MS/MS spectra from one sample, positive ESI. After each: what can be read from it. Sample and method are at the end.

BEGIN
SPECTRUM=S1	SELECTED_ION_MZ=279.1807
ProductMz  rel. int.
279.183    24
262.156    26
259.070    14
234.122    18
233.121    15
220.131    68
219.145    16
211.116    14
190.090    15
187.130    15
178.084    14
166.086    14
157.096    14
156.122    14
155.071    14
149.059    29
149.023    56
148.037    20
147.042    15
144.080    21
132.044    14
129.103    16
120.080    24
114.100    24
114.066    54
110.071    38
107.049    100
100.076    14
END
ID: Losses from the precursor: C2H7N to 234.122, C5H8 to 211.116. Candidate ion formulas, none certain: C12H24N4NaO2+, score 0.17; C14H23N4O2+, score 0.12. Retention 81 s.

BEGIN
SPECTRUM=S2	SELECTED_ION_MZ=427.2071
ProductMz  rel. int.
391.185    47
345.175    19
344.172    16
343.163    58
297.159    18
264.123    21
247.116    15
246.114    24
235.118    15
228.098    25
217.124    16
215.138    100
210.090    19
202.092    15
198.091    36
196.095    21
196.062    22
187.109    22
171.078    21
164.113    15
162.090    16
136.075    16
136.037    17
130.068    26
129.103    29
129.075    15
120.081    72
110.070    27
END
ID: Losses from the precursor: 2 H2O to 391.185. Likely formula C20H30N2O8 ([M+H]+, ion C20H31N2O8+). A better scan would help confirm this. Retention 90 s.
Candidates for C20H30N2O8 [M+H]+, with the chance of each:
- 10% CC(C)C(NC(=O)C(Cc1ccccc1)NCC(=O)C(O)C(O)C(O)CO)C(=O)O (in silico)
- 90% not listed

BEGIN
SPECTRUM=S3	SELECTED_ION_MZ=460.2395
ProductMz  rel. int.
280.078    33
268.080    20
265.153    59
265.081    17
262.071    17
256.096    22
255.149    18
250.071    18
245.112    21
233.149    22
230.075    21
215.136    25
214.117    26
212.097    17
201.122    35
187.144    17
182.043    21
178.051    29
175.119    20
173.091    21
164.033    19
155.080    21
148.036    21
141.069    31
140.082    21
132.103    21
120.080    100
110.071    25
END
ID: No confident match or formula. Retention 90 s.

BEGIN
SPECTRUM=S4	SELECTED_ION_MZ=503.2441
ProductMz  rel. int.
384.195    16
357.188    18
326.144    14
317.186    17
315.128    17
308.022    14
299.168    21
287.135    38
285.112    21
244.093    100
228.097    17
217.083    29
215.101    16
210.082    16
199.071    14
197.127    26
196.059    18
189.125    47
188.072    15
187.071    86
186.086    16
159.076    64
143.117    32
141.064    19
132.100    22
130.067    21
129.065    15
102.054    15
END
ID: Losses from the precursor: C6H10O4 to 357.188. Fragments with one fitting formula: 102.054 C4H8NO2+. Retention 92 s.

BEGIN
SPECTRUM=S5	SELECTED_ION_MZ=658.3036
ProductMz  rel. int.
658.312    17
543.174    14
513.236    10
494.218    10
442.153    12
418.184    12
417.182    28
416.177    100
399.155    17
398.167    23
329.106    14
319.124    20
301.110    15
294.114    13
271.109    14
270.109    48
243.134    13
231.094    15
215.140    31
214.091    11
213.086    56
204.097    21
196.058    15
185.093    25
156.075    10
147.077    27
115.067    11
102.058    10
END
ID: Peaks explained: 543.174 C20H27N6O12+, 442.153 C12H24N7O11+, 271.109 C15H15N2O3+, 215.140 C10H19N2O3+, 185.093 C8H13N2O3+, 147.077 C5H11N2O3+. Tentatively CC(C)CC(NC(=O)C(N)CCC(=O)O)C(=O)N1CCCC1C(=O)NC(CC(=O)O)C(=O)NCC(=O)NC(CCC(N)=O)C(=O)O or a related isomer (C27H43N7O12, [M+H]+). Retention 103 s.
Candidates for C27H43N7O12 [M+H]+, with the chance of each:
- 13% CC(C)CC(NC(=O)C(N)CCC(=O)O)C(=O)N1CCCC1C(=O)NC(CC(=O)O)C(=O)NCC(=O)NC(CCC(N)=O)C(=O)O
- 6% CCC(C)C(NC(=O)C(N)CCC(=O)O)C(=O)N1CCCC1C(=O)NC(CC(=O)O)C(=O)NCC(=O)NC(CCC(N)=O)C(=O)O (in silico)
- 81% not listed

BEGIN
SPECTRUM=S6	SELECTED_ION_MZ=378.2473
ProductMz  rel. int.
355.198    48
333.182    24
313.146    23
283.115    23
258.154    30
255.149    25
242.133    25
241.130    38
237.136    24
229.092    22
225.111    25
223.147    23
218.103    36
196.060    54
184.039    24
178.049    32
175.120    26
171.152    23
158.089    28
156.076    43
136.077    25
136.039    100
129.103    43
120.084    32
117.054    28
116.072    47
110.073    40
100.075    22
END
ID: Fragments with one fitting formula: 171.152 C9H19N2O+, 117.054 C5H9O3+, 116.072 C5H10NO2+. Retention 118 s.

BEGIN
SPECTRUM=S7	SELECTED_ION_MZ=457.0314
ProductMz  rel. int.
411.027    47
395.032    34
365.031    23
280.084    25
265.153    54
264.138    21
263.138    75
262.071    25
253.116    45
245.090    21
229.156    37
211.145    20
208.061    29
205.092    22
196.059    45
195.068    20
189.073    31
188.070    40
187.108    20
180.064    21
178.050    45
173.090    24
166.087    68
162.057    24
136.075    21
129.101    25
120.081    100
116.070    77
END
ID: Losses from the precursor: CH2O2 to 411.027. Fragments with one fitting formula: 116.070 C5H10NO2+. Retention 124 s.

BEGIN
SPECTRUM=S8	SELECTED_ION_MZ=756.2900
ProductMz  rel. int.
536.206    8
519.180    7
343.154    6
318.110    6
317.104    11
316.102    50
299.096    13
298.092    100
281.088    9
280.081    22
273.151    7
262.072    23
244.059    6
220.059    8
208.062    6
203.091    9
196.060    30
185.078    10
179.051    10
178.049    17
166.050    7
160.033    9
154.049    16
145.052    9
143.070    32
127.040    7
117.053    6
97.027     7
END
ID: Best ion formula, uncertain: C31H50NO20+. Retention 140 s.

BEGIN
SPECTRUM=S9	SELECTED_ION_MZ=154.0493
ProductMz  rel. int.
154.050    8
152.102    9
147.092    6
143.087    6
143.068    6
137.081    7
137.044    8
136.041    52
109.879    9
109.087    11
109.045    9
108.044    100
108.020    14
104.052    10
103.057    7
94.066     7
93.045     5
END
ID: Losses from the precursor: CH2O2 to 108.044. Likely formula C7H7NO3 ([M+H]+, ion C7H8NO3+). Retention 140 s.
Candidates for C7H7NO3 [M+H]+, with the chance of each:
- 9% 3-Hydroxyanthranilic acid, Nc1c(O)cccc1C(=O)O
- 4% 5-Aminosalicylic acid, Nc1ccc(O)c(C(=O)O)c1
- 87% not listed

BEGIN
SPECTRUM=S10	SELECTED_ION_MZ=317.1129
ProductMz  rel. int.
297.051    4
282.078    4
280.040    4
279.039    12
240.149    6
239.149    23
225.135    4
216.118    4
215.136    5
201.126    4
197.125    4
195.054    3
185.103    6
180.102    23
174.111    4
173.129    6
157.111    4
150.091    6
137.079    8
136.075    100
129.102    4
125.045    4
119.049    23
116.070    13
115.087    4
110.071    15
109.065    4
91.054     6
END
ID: Likely formula C16H16N2O5 ([M+H]+, ion C16H17N2O5+). A better scan would help confirm this. Retention 153 s.
Candidates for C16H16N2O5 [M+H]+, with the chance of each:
- 16% NC(Cc1ccc(O)cc1)C(=O)Nc1ccc(O)c(C(=O)O)c1 (in silico)
- 84% not listed

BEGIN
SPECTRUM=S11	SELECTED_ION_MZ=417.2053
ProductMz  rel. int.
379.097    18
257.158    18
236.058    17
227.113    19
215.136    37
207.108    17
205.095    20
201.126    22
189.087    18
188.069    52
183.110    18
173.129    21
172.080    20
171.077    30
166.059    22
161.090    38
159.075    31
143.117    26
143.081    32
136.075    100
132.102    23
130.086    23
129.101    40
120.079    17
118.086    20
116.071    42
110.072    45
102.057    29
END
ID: Fragments with one fitting formula: 118.086 C5H12NO2+, 116.071 C5H10NO2+, 102.057 C4H8NO2+. Retention 157 s.

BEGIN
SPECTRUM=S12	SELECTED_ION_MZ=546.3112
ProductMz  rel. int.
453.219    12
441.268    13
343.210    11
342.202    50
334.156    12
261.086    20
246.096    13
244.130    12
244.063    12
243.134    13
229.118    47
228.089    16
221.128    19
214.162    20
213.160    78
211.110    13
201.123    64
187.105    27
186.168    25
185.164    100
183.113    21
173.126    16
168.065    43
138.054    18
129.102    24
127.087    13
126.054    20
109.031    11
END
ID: Likely formula C24H43N5O9 ([M+H]+, ion C24H44N5O9+). A better scan would help confirm this. Retention 160 s.

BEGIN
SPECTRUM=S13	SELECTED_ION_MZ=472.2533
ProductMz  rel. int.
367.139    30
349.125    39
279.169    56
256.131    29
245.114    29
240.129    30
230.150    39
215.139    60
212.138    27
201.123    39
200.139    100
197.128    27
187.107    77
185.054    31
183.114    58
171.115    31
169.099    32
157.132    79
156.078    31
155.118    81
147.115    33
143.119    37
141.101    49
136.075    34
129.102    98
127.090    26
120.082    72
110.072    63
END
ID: No annotation. Retention 180 s.

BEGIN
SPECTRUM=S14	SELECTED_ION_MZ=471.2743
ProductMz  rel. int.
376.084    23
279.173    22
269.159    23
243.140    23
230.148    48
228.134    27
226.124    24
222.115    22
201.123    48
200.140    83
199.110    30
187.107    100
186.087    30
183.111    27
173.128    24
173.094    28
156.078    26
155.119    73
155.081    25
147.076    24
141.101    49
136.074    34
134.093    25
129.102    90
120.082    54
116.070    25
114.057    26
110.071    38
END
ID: Fragments with one fitting formula: 116.070 C5H10NO2+. Retention 181 s.

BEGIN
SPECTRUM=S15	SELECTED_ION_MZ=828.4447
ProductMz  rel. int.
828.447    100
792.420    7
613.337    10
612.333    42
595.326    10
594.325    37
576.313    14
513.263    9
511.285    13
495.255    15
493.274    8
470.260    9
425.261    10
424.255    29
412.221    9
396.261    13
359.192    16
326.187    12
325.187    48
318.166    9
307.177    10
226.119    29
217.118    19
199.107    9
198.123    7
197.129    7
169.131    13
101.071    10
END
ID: Losses from the precursor: 2 H2O to 792.420. Fragments with one fitting formula: 101.071 C4H9N2O+. Retention 184 s.

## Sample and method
Organisms in the study include: Homo sapiens, Rattus norvegicus
Mass spectrometer: maXis
Preparation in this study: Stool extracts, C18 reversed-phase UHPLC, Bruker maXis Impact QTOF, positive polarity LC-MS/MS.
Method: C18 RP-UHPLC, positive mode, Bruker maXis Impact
Material: stool
Study: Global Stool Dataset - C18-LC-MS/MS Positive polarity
Tags: Stool
